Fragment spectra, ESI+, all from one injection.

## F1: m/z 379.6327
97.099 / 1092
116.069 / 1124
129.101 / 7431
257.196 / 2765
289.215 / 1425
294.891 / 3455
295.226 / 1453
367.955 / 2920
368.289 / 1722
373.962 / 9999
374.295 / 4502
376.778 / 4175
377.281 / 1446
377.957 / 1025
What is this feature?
Fragments with one fitting formula: 116.069 C5H10NO2+, 97.099 C7H13+. No confident formula. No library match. It comes off at 6.6 min.

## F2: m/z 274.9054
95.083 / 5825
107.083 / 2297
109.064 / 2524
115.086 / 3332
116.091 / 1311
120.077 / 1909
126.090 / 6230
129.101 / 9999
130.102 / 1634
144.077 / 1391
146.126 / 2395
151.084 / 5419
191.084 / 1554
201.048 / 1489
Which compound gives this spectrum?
No confident formula. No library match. It comes off at 6.8 min.

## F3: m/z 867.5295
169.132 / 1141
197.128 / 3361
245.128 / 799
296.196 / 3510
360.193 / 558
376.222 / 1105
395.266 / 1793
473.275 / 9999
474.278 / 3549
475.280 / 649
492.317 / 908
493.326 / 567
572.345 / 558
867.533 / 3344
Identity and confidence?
Likely formula C45H70N8O9 ([M+H]+, ion C45H71N8O9+). Estimated probability 0.79. It comes off at 6.6 min.
Peak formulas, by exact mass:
- m/z 867.533 C45H71N8O9+ (precursor)
- m/z 197.128 C10H17N2O2+
- m/z 169.132 C9H17N2O+

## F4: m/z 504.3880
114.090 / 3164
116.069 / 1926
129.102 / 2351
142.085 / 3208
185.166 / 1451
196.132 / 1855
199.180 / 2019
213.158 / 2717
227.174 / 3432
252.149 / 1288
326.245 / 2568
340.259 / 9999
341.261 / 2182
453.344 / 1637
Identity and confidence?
Fragments with one fitting formula: 116.069 C5H10NO2+. No confident formula. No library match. It comes off at 6.7 min.

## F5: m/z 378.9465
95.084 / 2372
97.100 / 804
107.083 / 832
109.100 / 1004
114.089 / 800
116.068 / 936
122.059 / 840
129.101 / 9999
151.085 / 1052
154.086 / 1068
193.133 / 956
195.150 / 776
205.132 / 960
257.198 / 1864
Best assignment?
Fragments with one fitting formula: 116.068 C5H10NO2+, 97.100 C7H13+. No confident formula. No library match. It comes off at 6.8 min.

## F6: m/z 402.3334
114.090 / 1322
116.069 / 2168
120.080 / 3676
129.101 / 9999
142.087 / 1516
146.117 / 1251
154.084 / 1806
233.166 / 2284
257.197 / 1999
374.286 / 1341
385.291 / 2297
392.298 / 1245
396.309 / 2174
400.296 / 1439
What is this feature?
Fragments with one fitting formula: 116.069 C5H10NO2+. No confident formula. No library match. It comes off at 6.8 min.

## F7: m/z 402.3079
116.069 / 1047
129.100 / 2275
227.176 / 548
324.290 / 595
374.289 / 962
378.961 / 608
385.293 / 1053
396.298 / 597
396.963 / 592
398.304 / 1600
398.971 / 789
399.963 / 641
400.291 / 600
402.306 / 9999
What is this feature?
Fragments with one fitting formula: 116.069 C5H10NO2+. No confident formula. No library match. It comes off at 6.7 min.

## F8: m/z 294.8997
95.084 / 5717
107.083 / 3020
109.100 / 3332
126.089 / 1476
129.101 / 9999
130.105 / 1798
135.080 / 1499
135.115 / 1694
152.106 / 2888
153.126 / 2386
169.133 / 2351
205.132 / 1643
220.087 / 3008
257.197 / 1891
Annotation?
No confident formula. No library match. It comes off at 6.8 min.

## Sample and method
Source: Xenorhabdus
MS platform: impact
Preparation in this study: Bacterial culture extracts analysed by UPLC-HRMS on a Bruker impact QTOF instrument.
Project: Xenorhabdus Photorhabdus GoetheUni
Accession: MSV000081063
